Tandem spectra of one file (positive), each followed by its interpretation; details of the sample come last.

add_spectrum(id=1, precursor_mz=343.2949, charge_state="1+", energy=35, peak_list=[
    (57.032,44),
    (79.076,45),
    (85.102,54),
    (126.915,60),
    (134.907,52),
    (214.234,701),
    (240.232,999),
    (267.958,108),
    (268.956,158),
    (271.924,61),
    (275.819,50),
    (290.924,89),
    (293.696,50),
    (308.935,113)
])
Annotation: Assigned ions: 240.232 C15H30NO+, 85.102 C6H13+. The ion is C19H39N2O3+. Some main peaks are unassigned, so the spectrum may be mixed. tR 12.9 min.

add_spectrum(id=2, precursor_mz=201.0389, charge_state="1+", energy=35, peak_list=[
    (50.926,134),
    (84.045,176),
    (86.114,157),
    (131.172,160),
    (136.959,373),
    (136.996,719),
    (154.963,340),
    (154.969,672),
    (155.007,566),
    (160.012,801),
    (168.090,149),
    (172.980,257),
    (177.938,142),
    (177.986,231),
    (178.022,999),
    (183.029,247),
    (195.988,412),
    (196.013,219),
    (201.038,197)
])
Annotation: Neutral losses: H2O to 183.029. tR 12.5 min.

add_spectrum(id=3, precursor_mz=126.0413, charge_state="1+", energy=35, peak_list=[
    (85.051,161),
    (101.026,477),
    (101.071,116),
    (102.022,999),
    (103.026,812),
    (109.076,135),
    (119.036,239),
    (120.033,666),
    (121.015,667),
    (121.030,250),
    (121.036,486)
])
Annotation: Not annotated. tR 12.3 min.

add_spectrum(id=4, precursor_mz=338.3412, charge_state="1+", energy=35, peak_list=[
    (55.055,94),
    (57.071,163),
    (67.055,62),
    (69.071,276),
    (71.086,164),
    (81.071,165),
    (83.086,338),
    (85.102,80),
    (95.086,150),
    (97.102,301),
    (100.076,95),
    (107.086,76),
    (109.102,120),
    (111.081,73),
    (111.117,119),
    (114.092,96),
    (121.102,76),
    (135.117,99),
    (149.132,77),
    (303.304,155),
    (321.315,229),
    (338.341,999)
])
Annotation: Neutral losses: NH3 to 321.315, H2O + NH3 to 303.304. Ion C22H44NO+, likely [M+H]+ of C22H43NO; structure open. Likely class: Fatty Acyls. Estimated probability 0.95. tR 11.2 min.

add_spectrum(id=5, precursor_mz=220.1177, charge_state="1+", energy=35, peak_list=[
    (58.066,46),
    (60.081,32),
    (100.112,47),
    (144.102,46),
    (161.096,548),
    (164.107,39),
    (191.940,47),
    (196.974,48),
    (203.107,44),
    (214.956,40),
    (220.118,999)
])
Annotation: Ion formula probably C9H18NO5+. This ion alone may not settle the call. tR 11.3 min.

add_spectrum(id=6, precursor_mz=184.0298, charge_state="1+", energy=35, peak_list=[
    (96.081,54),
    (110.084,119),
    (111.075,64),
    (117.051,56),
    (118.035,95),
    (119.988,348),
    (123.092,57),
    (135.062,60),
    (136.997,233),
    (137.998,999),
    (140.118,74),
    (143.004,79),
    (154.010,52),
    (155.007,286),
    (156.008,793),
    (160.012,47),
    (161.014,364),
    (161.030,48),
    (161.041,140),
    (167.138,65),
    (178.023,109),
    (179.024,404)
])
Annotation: No annotation. tR 11.7 min.

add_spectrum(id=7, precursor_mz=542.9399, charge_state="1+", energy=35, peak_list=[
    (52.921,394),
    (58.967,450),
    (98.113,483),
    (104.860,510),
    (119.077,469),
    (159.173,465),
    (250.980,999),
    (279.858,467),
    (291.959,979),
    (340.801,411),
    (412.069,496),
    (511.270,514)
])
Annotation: Reads as inorganic or metal-containing ion. Estimated probability 0.65. tR 13.2 min.

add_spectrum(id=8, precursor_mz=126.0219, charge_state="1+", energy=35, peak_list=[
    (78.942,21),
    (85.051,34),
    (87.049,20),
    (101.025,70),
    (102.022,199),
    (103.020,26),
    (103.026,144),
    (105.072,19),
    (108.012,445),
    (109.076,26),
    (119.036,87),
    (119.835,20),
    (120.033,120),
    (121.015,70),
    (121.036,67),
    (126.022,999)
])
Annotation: Neutral losses: H2O to 108.012. Taurine, NCCS(=O)(=O)O; C2H7NO3S, [M+H]+. No standard was run. tR 11.7 min.

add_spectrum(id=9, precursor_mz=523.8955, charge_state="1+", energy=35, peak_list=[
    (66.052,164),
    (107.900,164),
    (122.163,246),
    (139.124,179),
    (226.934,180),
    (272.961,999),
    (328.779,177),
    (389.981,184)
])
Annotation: Reads as inorganic or metal-containing ion. Estimated probability 0.65. tR 12.9 min.

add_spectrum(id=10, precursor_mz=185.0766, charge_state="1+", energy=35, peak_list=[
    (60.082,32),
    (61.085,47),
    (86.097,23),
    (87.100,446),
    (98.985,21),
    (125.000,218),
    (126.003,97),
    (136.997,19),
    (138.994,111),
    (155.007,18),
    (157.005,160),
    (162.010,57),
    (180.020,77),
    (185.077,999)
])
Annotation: Neutral losses: H3PO4 to 87.100. The ion is C5H15NO4P+. The selected precursor is its M+1 isotope peak. tR 12.7 min.

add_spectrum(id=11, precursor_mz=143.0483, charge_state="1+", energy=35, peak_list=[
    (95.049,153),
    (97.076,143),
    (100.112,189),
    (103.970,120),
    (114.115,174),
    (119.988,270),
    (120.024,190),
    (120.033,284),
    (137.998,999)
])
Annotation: By mass alone: 95.049 C6H7O+. tR 12.4 min.

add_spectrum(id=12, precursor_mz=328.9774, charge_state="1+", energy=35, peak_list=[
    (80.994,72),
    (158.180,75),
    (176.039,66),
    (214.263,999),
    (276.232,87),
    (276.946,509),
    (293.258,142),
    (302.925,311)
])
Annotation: Reads as inorganic or metal-containing ion. A better scan would help confirm this. Estimated probability 0.78. tR 12.1 min.

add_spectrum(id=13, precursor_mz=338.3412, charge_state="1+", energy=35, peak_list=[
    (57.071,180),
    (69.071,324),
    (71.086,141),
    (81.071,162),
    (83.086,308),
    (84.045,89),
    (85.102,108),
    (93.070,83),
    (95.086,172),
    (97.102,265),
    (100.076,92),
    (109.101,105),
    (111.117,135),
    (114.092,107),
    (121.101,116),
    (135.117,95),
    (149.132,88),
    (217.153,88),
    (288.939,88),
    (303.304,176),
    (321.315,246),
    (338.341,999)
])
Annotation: Neutral losses: NH3 to 321.315, H2O + NH3 to 303.304. Main product ions: 83.086 C6H11+, 69.071 C5H9+. Ion C22H44NO+, likely [M+H]+ of C22H43NO; structure open. Likely class: Fatty Acyls. Estimated probability 0.93. tR 13.1 min.

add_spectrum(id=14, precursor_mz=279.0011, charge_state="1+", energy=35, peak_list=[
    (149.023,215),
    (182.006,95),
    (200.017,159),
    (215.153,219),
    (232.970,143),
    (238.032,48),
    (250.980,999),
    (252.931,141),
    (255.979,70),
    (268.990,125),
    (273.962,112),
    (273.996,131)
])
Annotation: Reads as inorganic or metal-containing ion. Estimated probability 0.80. tR 12.2 min.

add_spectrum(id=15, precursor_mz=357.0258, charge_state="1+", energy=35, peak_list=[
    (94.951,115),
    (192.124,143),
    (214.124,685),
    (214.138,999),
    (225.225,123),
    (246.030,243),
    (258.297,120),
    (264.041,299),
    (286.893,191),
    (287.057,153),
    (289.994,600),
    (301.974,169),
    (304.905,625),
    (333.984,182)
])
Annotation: Ion formula probably C9H18KO10S+. This ion alone may not settle the call. Some main peaks are unassigned, so the spectrum may be mixed. tR 12.5 min.

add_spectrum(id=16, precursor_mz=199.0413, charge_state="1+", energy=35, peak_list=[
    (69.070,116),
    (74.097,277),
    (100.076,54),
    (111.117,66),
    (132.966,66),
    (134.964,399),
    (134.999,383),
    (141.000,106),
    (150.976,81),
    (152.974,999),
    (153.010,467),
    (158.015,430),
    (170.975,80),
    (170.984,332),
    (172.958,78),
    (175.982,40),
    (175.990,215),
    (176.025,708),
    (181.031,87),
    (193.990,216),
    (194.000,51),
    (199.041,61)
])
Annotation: By mass alone: 69.070 C5H9+. tR 13.2 min.

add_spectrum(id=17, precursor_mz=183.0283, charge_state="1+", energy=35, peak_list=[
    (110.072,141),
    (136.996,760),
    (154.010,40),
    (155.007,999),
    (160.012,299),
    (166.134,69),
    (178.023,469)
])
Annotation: Unassigned. tR 11.8 min.

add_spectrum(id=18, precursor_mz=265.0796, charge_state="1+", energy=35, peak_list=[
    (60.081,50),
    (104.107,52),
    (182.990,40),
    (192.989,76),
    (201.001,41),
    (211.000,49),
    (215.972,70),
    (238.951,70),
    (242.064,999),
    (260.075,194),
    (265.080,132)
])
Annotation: By mass alone: 60.081 C3H10N+. tR 12.8 min.

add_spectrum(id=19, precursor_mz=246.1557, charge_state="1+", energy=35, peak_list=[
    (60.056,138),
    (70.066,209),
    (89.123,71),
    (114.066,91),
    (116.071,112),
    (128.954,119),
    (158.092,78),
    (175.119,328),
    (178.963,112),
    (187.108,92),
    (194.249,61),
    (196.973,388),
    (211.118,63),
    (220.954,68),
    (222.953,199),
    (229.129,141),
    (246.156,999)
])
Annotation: Neutral losses: NH3 to 229.129. Ion formula probably C9H20N5O3+. Likely class: Carboxylic acids and derivatives. A better scan would help confirm this. Estimated probability 0.83. tR 12.5 min.
Possible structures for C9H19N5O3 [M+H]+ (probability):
alanylarginine, CC(N)C(=O)NC(CCCN=C(N)N)C(=O)O: 0.17
something else: 0.83

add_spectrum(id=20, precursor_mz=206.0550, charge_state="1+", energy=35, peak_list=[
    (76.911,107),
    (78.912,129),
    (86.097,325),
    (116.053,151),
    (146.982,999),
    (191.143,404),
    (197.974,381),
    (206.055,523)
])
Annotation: Neutral losses: C3H9N to 146.982. Peaks explained: 146.982 C2H5NaO4P+, 86.097 C5H12N+. [M+Na]+ of C5H14NO4P; best candidate, uncertain: Phosphocholine, C[N+](C)(C)CCOP(=O)([O-])O. Estimated probability 0.64. tR 12.8 min.
Possible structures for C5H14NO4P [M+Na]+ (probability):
Phosphocholine, C[N+](C)(C)CCOP(=O)([O-])O: 0.64
something else: 0.36

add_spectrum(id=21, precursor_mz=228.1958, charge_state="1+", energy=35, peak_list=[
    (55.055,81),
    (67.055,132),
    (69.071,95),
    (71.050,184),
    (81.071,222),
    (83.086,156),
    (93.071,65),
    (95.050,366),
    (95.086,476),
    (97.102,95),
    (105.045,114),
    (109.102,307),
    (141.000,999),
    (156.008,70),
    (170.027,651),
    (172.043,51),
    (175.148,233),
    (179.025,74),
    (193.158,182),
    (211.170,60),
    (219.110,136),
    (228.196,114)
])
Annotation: Neutral losses: H2O + NH3 to 193.158. The ion is C13H26NO2+. Estimated probability 1.00. tR 13.2 min.

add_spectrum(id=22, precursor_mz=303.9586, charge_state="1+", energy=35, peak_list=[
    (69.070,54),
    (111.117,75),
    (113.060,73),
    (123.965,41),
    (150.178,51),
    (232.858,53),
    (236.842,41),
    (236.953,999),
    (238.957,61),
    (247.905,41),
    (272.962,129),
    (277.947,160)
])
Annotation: Reads as inorganic or metal-containing ion. Estimated probability 0.80. tR 12.0 min.

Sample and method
Mass spectrometer: Q Exactive
Material: marine particulate matter on filter
Time: 0 hours
Setting: Puget Sound seawater, 8 m depth, summer
Method: HILIC positive mode DDA
Treatment: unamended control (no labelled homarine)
Latitude and longitude as deposited: 48.15 N, 123.01 W
Dataset: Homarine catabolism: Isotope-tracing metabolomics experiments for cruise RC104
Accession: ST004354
